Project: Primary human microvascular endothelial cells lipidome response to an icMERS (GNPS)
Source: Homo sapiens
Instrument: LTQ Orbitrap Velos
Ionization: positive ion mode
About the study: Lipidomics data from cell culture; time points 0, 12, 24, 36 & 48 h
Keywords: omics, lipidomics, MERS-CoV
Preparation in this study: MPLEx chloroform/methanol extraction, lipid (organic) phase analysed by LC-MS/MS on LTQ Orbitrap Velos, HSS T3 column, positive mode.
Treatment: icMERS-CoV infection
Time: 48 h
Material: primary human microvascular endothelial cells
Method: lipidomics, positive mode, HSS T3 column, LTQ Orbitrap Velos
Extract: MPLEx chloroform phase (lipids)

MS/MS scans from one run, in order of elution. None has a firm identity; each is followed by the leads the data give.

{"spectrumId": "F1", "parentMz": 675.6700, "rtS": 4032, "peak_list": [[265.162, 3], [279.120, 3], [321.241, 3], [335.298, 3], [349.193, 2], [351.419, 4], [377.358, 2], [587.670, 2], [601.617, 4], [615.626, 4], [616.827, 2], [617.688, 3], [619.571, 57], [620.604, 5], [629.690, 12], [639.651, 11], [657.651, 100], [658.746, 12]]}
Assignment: Reads as inorganic or metal-containing ion. (p = 0.65)

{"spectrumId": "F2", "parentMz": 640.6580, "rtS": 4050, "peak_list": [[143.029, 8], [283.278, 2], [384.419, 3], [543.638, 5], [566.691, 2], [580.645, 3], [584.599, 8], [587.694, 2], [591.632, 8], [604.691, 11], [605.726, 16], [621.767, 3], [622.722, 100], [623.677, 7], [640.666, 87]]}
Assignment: Reads as inorganic or metal-containing ion. (p = 0.65)

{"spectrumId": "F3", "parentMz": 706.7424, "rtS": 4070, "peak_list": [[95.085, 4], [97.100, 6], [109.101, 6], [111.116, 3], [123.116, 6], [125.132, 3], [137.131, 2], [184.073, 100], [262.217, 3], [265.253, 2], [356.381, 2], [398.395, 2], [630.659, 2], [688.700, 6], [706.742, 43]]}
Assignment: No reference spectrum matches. Formula: undetermined. Fragments with one fitting formula: 123.116 C9H15+, 109.101 C8H13+, 97.100 C7H13+.

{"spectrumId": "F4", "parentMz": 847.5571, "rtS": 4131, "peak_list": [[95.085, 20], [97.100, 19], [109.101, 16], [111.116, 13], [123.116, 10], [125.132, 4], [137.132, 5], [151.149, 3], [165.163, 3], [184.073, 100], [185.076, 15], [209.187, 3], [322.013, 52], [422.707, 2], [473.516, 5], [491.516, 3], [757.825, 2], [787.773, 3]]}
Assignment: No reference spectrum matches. Formula: undetermined. Fragments with one fitting formula: 137.132 C10H17+, 123.116 C9H15+, 111.116 C8H15+, 109.101 C8H13+, 97.100 C7H13+, 95.085 C7H11+.

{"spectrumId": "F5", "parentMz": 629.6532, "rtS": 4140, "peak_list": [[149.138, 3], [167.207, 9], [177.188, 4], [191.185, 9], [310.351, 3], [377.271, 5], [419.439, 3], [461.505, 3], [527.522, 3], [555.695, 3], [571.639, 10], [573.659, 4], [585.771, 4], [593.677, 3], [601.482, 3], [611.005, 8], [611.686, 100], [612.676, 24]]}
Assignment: Best ion formula, uncertain: C44H85O+. This scan alone may not settle the call.

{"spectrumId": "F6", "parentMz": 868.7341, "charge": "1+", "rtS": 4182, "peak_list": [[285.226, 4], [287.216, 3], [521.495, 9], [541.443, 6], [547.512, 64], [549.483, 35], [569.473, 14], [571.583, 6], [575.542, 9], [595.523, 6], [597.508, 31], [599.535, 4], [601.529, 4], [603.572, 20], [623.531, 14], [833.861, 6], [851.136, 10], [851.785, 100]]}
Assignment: Best ion formula, uncertain: C55H98NO6+.

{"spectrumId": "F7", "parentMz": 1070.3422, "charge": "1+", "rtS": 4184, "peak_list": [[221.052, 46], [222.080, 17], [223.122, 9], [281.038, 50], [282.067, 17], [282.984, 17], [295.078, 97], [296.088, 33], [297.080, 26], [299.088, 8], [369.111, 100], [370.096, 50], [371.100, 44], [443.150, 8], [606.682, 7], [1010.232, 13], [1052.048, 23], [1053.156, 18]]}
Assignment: Reads as siloxane background ion. This scan alone may not settle the call. (p = 0.93)

{"spectrumId": "F8", "parentMz": 944.7650, "charge": "1+", "rtS": 4209, "peak_list": [[269.219, 4], [287.225, 3], [293.205, 3], [311.268, 5], [313.277, 22], [367.242, 2], [597.554, 8], [599.542, 88, "C43H69N+•"], [601.526, 6], [621.569, 4], [623.571, 100, "C43H75O2+"], [625.582, 13], [643.566, 2], [671.534, 17, "C46H71O3+"], [673.583, 2], [909.881, 7], [926.022, 2], [927.753, 63]]}
Assignment: Best ion formula, uncertain: C61H102NO6+. (p = 0.89)

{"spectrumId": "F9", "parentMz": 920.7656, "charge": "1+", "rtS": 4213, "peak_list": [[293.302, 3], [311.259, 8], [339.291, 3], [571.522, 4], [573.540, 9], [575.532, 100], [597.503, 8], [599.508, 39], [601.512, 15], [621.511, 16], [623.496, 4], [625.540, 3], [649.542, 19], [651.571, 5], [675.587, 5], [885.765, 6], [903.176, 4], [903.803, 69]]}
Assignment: Ion formula C59H102NO6+; adduct and structure open.

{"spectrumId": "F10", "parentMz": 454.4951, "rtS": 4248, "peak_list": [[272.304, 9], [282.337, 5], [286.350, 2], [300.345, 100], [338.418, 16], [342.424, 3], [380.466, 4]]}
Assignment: Best ion formula, uncertain: C30H64NO+. This scan alone may not settle the call. Much of the strong signal is not assigned to this ion.

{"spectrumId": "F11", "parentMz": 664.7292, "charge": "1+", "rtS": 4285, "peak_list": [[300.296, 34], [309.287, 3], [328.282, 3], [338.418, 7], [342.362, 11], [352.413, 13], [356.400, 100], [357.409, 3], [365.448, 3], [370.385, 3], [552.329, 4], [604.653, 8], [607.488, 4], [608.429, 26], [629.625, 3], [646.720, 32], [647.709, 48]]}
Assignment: Reads as inorganic or metal-containing ion. This scan alone may not settle the call. (p = 0.77)

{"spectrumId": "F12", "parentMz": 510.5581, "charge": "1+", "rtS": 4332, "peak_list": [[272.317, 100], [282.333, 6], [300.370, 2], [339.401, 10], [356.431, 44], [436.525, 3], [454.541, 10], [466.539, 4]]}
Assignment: Ion formula C34H72NO+; adduct and structure open. This scan alone may not settle the call. Much of the strong signal is not assigned to this ion.

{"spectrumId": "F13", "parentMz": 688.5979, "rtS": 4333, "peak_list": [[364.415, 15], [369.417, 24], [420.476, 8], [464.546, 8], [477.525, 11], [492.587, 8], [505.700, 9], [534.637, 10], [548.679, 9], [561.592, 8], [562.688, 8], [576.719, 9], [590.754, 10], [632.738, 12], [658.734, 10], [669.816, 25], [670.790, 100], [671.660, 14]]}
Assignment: Best ion formula, uncertain: C47H78NO2+. This scan alone may not settle the call.

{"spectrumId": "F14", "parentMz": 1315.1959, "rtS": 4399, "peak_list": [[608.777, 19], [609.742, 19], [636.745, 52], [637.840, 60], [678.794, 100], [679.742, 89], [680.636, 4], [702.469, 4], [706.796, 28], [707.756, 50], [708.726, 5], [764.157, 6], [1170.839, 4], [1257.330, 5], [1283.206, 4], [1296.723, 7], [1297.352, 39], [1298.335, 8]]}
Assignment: Best ion formula, uncertain: C90H156NO4+. This ion alone may not settle the call. Much of the strong signal is not assigned to this ion.

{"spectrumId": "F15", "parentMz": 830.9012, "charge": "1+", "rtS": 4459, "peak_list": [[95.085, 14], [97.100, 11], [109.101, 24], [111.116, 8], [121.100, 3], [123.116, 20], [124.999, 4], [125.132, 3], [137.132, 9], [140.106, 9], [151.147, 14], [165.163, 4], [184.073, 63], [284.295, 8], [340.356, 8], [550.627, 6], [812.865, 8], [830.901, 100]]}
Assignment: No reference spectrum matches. Formula: undetermined. Fragments with one fitting formula: 165.163 C12H21+, 151.147 C11H19+, 140.106 C8H14NO+, 137.132 C10H17+, 125.132 C9H17+, 123.116 C9H15+, 111.116 C8H15+, 109.101 C8H13+, 97.100 C7H13+, 95.085 C7H11+.

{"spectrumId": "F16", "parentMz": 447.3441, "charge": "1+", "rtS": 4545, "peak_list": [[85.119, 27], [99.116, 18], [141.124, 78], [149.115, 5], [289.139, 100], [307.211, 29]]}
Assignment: Best ion formula, uncertain: C28H47O4+. Much of the strong signal is not assigned to this ion.

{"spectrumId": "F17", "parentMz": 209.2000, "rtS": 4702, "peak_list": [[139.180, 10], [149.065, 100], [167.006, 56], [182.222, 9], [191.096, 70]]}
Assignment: Best ion formula, uncertain: C13H25N2+. Much of the strong signal is not assigned to this ion.

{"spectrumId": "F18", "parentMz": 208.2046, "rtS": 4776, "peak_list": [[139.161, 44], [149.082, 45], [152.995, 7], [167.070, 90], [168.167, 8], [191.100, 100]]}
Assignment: Best ion formula, uncertain: C14H26N+. Much of the strong signal is not assigned to this ion.

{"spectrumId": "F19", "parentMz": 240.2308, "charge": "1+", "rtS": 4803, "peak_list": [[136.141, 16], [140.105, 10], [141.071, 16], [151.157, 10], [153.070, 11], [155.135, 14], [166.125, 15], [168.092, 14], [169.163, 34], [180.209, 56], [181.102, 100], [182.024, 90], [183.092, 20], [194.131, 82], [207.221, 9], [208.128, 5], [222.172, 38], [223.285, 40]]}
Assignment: Best ion formula, uncertain: C15H30NO+. Much of the strong signal is not assigned to this ion.

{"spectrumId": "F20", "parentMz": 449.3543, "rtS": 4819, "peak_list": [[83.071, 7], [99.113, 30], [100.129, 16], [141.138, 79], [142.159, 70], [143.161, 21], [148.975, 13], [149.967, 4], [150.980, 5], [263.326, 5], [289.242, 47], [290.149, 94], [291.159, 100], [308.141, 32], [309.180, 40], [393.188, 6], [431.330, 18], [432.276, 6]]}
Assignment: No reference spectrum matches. Formula: undetermined. Fragments with one fitting formula: 142.159 C9H20N+, 141.138 C8H17N2+.

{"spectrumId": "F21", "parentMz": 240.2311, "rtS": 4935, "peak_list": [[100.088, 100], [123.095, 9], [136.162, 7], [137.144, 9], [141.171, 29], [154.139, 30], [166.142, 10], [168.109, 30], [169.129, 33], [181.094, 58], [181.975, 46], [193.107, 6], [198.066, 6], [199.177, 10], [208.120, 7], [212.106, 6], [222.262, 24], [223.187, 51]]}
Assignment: Best ion formula, uncertain: C15H30NO+. Much of the strong signal is not assigned to this ion.

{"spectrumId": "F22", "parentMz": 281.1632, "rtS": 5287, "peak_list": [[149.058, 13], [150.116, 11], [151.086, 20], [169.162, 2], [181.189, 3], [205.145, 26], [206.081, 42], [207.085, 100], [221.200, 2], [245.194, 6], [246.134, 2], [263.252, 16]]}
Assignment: Best ion formula, uncertain: C18H21N2O+. Much of the strong signal is not assigned to this ion.

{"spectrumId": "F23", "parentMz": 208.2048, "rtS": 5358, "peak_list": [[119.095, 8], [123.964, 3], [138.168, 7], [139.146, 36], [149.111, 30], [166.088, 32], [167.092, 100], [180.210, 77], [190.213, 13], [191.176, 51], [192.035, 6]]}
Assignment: Best ion formula, uncertain: C14H26N+.
